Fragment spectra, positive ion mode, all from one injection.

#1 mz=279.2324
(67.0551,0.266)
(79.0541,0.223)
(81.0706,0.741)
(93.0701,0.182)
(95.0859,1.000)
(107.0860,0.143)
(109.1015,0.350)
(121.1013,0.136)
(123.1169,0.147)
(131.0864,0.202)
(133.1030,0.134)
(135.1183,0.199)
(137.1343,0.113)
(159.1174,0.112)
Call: Fragments: 131.0864 C10H11+, 109.1015 C8H13+, 95.0859 C7H11+, 81.0706 C6H9+, 79.0541 C6H7+, 67.0551 C5H7+. Probably FA 18:3, C18H30O2, as [M+H]+. Eluted at 7.0 min.

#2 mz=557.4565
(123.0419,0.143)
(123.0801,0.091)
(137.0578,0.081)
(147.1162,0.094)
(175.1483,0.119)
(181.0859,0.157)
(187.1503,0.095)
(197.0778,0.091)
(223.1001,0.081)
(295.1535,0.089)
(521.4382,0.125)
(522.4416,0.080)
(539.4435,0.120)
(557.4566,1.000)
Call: Precursor loses 2 H2O to 521.4382. Assigned ions: 521.4382 C36H57O2+, 181.0859 C10H13O3+, 175.1483 C13H19+. Best ion formula, uncertain: C36H61O4+. Eluted at 7.0 min.

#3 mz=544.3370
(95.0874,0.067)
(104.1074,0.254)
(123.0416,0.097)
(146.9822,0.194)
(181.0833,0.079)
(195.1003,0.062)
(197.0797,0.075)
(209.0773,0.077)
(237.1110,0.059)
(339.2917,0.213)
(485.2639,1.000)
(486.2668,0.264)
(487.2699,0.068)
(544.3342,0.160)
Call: Precursor loses C3H9N to 485.2639. Peaks explained: 485.2639 C23H43NaO7P+, 339.2917 C21H39O3+, 146.9822 C2H5NaO4P+, 104.1074 C5H14NO+. Likely formula C26H52NO7P ([M+Na]+, ion C26H52NNaO7P+). Eluted at 7.2 min.

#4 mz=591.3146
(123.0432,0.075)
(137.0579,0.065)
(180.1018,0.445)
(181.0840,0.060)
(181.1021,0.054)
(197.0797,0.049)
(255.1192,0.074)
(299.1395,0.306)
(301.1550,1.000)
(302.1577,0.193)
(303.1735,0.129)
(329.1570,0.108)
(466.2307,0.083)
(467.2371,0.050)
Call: No confident formula. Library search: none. Eluted at 7.3 min.

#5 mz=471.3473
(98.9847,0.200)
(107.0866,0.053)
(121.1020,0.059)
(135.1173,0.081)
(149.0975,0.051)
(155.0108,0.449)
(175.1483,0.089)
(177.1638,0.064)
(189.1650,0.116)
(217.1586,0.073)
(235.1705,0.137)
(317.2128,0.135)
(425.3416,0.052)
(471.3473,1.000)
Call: Precursor loses CH2O2 to 425.3416. Fragments: 317.2128 C20H29O3+, 235.1705 C15H23O2+, 189.1650 C14H21+, 175.1483 C13H19+. [M+H]+ of C30H46O4; best candidate, uncertain: enoxolone, CC1(C(=O)O)CCC2(C)CCC3(C)C(=CC(=O)C4C5(C)CCC(O)C(C)(C)C5CCC43C)C2C1. Eluted at 7.3 min.
Chance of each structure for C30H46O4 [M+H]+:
  0.63 enoxolone, CC1(C(=O)O)CCC2(C)CCC3(C)C(=CC(=O)C4C5(C)CCC(O)C(C)(C)C5CCC43C)C2C1
  0.07 Obtusilin, CC1CCC2(C(=O)O)CCC3(C)C(=CC(=O)C4C5(C)CCC(O)C(C)(C)C5CCC43C)C2C1C
  0.05 CC1(OC=O)CCC2(C)CCC3(C)C(=CC(=O)C4C5(C)CCC(O)C(C)(C)C5CCC43C)C2C1
  0.05 CC1(C)CCC2(C(=O)O)CCC3(C)C(=CC(=O)C4C5(C)CCC(O)C(C)(C)C5CCC43C)C2C1
  0.20 not listed

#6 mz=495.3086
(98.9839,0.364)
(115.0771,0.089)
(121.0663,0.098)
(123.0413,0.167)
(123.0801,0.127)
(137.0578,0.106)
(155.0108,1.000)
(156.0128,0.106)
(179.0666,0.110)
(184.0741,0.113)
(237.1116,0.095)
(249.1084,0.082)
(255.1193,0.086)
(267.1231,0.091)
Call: Likely formula C24H47O8P ([M+H]+, ion C24H48O8P+). Class: Glycerophospholipids. This scan alone may not settle the call. Eluted at 7.6 min.

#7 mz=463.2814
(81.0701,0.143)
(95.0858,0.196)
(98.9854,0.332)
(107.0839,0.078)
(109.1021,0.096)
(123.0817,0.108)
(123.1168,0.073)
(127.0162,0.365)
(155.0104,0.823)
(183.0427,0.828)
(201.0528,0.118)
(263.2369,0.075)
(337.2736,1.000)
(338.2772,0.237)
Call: Fragment formulas: 183.0427 C5H12O5P+, 155.0104 C3H8O5P+, 127.0162 C2H8O4P+. Likely formula C23H43O7P ([M+H]+, ion C23H44O7P+). Eluted at 7.6 min.
Chance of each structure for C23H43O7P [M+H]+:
  0.50 CCCCCC=CCC=CCCCCCCCC(=O)OCC(O)COP(=O)(O)OCC
  0.03 CCCCCC=CCC=CCCCCCCCC(=O)OC(CO)COP(=O)(O)OCC (in silico)
  0.47 not listed

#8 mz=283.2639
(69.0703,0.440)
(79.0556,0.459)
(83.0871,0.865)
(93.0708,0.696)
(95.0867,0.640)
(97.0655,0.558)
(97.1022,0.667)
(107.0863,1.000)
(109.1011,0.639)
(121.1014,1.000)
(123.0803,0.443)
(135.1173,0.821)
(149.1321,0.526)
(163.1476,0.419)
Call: Peaks explained: 135.1173 C10H15+, 107.0863 C8H11+, 97.1022 C7H13+, 93.0708 C7H9+. Likely formula C18H34O2 ([M+H]+, ion C18H35O2+). Eluted at 7.6 min.

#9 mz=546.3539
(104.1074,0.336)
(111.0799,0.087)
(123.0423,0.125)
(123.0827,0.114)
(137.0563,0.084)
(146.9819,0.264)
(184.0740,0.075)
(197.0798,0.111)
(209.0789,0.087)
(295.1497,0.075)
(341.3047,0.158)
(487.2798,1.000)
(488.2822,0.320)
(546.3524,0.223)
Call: Fragment formulas: 487.2798 C23H45NaO7P+, 146.9819 C2H5NaO4P+, 104.1074 C5H14NO+. Probably LPC 18:0, C26H54NO7P, as [M+Na]+. Eluted at 7.7 min.

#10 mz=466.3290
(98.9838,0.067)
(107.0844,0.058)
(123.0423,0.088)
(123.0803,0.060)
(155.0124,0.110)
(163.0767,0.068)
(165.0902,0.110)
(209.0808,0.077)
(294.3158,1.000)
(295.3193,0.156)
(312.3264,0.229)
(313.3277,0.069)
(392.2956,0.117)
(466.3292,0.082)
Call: Main product ions: 312.3264 C20H42NO+, 294.3158 C20H40N+. Probably LPE O-18:1, C23H48NO6P, as [M+H]+. Eluted at 7.7 min.

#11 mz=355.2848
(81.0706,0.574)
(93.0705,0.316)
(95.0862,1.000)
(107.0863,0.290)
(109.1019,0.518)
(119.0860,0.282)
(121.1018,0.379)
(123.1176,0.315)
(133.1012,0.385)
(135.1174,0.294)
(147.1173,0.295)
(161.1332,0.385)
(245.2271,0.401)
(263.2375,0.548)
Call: Assigned ions: 263.2375 C18H31O+, 95.0862 C7H11+, 81.0706 C6H9+. Likely formula C21H38O4 ([M+H]+, ion C21H39O4+). Eluted at 8.0 min.

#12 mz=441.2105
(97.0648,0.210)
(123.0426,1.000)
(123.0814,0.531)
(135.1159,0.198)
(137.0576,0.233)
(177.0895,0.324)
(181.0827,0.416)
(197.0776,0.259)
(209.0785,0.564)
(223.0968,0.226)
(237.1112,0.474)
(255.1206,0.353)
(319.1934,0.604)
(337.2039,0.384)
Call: No confident formula. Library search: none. Eluted at 8.1 min.

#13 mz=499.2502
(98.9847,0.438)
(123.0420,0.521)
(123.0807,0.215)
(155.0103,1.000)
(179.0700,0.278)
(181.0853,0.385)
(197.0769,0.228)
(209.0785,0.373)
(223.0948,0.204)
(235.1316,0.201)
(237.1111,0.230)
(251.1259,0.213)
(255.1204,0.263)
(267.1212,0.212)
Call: No confident formula. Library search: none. Eluted at 8.2 min.

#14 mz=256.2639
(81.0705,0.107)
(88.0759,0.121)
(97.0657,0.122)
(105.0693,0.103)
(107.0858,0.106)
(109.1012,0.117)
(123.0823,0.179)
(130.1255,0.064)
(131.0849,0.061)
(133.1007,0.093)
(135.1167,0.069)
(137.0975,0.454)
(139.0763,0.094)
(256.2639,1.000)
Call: Fragments: 109.1012 C8H13+, 97.0657 C6H9O+, 88.0759 C4H10NO+. Best ion formula, uncertain: C16H34NO+. Eluted at 8.2 min.

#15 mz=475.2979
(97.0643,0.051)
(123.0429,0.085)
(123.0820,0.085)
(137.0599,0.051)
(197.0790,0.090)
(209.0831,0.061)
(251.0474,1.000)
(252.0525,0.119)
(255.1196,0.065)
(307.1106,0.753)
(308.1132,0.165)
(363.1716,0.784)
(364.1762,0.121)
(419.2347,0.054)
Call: Fragment formulas: 419.2347 C24H36O4P+, 307.1106 C16H20O4P+, 251.0474 C12H12O4P+, 97.0643 C6H9O+. Likely formula C28H43O4P ([M+H]+, ion C28H44O4P+). Class: Organic phosphoric acids and derivatives. Eluted at 8.3 min.
Chance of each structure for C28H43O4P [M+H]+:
  0.30 bis(2,4-ditert-butylphenyl) hydrogen phosphate, CC(C)(C)c1ccc(OP(=O)(O)Oc2ccc(C(C)(C)C)cc2C(C)(C)C)c(C(C)(C)C)c1
  0.07 bis(2,6-ditert-butylphenyl) hydrogen phosphate, CC(C)(C)c1cccc(C(C)(C)C)c1OP(=O)(O)Oc1c(C(C)(C)C)cccc1C(C)(C)C
  0.04 CC(C)(C)CC(C)(C)c1ccc(OP(=O)(O)Oc2ccc(C(C)(C)CC(C)(C)C)cc2)cc1
  0.03 bis(3,5-ditert-butylphenyl) hydrogen phosphate, CC(C)(C)c1cc(OP(=O)(O)Oc2cc(C(C)(C)C)cc(C(C)(C)C)c2)cc(C(C)(C)C)c1
  0.56 not listed

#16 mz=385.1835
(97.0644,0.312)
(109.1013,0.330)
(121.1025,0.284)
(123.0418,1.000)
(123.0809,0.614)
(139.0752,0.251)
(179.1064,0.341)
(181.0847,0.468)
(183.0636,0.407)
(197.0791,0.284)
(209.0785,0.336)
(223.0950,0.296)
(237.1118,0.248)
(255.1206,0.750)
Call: Fragments with one fitting formula: 109.1013 C8H13+. No confident formula. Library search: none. Eluted at 8.5 min.

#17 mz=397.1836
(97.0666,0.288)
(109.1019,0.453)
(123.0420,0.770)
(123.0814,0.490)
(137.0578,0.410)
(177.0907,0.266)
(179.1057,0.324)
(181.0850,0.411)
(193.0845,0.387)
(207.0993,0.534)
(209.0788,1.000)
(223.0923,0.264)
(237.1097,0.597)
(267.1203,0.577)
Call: Main product ions: 267.1203 C12H20NaO5+, 207.0993 C10H16NaO3+, 109.1019 C8H13+. Likely formula C18H30O8 ([M+Na]+, ion C18H30NaO8+). Eluted at 8.5 min.

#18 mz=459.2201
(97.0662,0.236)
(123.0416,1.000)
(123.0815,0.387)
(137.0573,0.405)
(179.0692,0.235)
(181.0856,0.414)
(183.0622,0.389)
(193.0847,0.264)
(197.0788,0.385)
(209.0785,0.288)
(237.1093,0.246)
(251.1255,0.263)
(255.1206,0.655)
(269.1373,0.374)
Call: No confident formula. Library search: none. Eluted at 8.5 min.

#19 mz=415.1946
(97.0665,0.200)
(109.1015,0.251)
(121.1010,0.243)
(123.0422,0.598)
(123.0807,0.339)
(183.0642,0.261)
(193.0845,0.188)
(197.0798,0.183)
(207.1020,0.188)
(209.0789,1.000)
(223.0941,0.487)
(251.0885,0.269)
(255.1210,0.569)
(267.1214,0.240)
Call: Best ion formula, uncertain: C18H32NaO9+. Another ion of the same compound would help confirm this. Eluted at 8.6 min.

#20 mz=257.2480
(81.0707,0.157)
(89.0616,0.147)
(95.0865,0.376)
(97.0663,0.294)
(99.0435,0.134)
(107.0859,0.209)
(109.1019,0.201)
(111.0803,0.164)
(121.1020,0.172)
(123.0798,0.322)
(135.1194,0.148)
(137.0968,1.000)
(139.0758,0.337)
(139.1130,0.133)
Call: Peaks explained: 107.0859 C8H11+, 95.0865 C7H11+. Likely formula C16H32O2 ([M+H]+, ion C16H33O2+). Eluted at 8.8 min.

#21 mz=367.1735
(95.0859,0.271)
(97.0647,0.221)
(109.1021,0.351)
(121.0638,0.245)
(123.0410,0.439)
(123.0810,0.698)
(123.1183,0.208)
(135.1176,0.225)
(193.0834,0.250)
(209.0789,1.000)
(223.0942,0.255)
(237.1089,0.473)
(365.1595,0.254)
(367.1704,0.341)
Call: Best ion formula, uncertain: C17H28NaO7+. This spectrum alone may not be enough to confirm it. Eluted at 8.9 min.

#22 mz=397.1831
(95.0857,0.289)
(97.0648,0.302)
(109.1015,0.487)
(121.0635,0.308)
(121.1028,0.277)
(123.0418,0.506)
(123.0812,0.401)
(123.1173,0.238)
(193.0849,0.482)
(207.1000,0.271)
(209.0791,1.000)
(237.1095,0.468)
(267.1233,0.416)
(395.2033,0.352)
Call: Assigned ions: 193.0849 C9H14NaO3+, 109.1015 C8H13+. Likely formula C18H30O8 ([M+Na]+, ion C18H30NaO8+). Eluted at 9.0 min.

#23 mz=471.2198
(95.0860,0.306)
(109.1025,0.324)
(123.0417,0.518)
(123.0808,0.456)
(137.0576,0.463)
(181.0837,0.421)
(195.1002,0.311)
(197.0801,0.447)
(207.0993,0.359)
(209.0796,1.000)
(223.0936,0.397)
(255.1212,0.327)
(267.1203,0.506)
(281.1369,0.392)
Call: Fragments with one fitting formula: 95.0860 C7H11+. No confident formula. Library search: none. Eluted at 9.0 min.

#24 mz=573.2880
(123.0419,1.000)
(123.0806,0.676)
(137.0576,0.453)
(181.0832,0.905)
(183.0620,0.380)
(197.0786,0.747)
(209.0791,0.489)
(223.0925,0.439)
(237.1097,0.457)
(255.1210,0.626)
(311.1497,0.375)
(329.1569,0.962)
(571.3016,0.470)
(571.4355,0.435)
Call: No confident formula. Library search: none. Eluted at 9.0 min.

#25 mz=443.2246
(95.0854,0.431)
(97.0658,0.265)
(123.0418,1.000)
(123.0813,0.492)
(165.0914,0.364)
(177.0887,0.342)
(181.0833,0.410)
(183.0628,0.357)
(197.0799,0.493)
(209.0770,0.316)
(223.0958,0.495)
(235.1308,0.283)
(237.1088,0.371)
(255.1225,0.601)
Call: Fragment formulas: 223.0958 C10H16NaO4+, 181.0833 C8H14NaO3+, 165.0914 C10H13O2+, 95.0854 C7H11+. Best ion formula, uncertain: C20H36NaO9+. Eluted at 9.3 min.

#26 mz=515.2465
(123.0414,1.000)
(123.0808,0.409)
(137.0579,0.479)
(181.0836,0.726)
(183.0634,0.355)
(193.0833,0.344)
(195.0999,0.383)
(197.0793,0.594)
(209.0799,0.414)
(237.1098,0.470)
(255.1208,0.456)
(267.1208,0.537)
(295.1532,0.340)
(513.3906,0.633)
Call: Best ion formula, uncertain: C23H40NaO11+. This scan alone may not settle the call. Eluted at 9.4 min.

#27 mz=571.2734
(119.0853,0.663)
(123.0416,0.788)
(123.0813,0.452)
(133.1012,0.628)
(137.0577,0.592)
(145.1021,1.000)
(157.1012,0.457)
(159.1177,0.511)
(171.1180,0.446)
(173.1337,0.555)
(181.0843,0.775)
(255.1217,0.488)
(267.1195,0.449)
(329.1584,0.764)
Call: Fragments with one fitting formula: 173.1337 C13H17+, 171.1180 C13H15+, 159.1177 C12H15+, 157.1012 C12H13+, 145.1021 C11H13+, 133.1012 C10H13+. No confident formula. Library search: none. Eluted at 9.6 min.

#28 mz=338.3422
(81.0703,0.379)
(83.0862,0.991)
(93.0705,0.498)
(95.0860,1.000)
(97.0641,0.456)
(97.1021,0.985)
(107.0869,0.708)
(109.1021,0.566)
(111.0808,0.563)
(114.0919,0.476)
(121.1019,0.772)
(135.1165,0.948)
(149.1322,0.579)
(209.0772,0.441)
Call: Assigned ions: 97.1021 C7H13+, 95.0860 C7H11+, 83.0862 C6H11+. Likely formula C22H43NO ([M+H]+, ion C22H44NO+). Eluted at 9.6 min.

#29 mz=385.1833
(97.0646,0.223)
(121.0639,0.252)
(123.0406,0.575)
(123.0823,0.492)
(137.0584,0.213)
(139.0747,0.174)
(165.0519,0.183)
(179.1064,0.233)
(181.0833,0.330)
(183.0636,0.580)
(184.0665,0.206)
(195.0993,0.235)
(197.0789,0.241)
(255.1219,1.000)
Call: No confident formula. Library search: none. Eluted at 9.6 min.

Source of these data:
Species named by the depositors: Homo sapiens
Acquired on: maXis
Preparation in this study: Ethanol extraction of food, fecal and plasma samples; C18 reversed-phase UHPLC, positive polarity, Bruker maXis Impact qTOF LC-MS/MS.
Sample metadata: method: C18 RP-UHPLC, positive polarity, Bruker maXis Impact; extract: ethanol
Title: CIAO C18-LC-MS/MS Positive Polarity
Tags: fecal, plasma, food
Repository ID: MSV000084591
